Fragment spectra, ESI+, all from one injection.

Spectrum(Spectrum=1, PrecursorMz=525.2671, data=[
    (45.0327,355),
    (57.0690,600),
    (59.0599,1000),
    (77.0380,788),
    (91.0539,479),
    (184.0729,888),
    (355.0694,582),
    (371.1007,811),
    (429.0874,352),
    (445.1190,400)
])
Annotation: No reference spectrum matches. No confident formula. Small ions: 91.0539 C7H7+. RT = 19.9 min

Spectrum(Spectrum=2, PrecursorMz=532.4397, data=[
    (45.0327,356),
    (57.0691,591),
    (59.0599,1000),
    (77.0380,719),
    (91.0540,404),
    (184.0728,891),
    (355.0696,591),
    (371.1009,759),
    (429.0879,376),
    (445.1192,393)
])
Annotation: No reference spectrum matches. No confident formula. Small ions: 91.0540 C7H7+. RT = 19.9 min

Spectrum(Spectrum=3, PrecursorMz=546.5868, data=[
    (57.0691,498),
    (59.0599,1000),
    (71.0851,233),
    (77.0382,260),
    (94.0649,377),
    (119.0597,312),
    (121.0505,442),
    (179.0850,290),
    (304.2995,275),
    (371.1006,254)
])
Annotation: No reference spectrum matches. No confident formula. Small ions: 94.0649 C6H8N+, 77.0382 C6H5+, 71.0851 C5H11+. RT = 19.9 min

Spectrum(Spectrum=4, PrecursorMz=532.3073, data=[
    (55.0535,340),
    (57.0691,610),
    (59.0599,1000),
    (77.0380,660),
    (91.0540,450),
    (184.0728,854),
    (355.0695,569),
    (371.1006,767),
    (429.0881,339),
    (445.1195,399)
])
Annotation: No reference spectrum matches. No confident formula. Small ions: 91.0540 C7H7+. RT = 19.9 min

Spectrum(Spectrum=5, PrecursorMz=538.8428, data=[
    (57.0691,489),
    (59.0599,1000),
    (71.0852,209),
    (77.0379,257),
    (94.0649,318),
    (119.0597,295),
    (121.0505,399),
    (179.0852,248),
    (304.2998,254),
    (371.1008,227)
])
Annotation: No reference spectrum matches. No confident formula. Small ions: 94.0649 C6H8N+, 71.0852 C5H11+. RT = 19.9 min

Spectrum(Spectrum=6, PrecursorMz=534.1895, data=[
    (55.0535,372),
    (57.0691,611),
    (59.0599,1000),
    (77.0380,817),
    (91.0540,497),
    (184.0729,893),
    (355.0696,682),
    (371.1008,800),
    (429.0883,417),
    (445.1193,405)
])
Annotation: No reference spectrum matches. No confident formula. Small ions: 91.0540 C7H7+. RT = 19.9 min

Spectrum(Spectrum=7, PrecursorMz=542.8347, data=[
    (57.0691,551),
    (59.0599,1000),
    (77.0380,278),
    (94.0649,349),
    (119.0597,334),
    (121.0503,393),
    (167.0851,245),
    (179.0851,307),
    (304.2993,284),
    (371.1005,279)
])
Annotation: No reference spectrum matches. No confident formula. Small ions: 94.0649 C6H8N+. RT = 19.9 min

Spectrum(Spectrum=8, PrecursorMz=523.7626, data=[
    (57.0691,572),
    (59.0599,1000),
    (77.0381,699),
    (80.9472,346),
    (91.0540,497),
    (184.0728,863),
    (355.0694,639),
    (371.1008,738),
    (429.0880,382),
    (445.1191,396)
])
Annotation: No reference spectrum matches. No confident formula. Small ions: 91.0540 C7H7+. RT = 19.9 min

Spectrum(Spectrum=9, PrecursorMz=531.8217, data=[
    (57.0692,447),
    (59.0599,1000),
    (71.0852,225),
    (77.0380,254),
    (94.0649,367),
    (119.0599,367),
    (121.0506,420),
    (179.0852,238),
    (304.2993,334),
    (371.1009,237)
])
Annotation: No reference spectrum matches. No confident formula. Small ions: 94.0649 C6H8N+, 71.0852 C5H11+. RT = 19.9 min

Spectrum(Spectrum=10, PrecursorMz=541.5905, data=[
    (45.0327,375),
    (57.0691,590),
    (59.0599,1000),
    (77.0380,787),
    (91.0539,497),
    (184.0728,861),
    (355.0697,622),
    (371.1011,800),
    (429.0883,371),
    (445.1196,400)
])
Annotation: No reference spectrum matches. No confident formula. Small ions: 91.0539 C7H7+. RT = 19.9 min

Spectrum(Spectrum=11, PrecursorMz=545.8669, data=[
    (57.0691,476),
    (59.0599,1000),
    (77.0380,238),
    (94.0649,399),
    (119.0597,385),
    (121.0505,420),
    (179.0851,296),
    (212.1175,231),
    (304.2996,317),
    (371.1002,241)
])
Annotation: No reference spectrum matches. No confident formula. Small ions: 94.0649 C6H8N+, 59.0599 C2H7N2+. RT = 20.0 min

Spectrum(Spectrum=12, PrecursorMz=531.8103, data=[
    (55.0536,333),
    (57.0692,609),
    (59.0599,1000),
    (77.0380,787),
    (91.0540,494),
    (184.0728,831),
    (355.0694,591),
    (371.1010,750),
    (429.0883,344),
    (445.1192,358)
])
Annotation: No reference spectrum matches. No confident formula. Small ions: 91.0540 C7H7+, 59.0599 C2H7N2+. RT = 20.0 min

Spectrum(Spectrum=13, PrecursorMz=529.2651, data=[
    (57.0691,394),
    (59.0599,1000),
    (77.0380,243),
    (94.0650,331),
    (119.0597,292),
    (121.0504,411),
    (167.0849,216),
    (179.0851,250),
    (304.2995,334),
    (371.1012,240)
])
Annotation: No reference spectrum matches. No confident formula. Small ions: 94.0650 C6H8N+. RT = 20.0 min

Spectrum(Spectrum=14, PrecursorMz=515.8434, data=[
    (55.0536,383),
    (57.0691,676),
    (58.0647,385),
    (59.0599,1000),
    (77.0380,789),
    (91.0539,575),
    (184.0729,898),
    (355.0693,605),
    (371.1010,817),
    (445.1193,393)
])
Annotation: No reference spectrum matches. No confident formula. Small ions: 91.0539 C7H7+. RT = 20.0 min

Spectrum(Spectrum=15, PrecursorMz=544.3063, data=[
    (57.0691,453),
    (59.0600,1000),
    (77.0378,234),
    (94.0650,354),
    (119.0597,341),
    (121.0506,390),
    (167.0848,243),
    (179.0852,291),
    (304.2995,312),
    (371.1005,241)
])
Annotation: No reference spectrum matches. No confident formula. Small ions: 94.0650 C6H8N+, 59.0600 C2H7N2+. RT = 20.0 min

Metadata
Source given for the study: Water
Method: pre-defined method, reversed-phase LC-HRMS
Material: river water passive sampler extract
MassIVE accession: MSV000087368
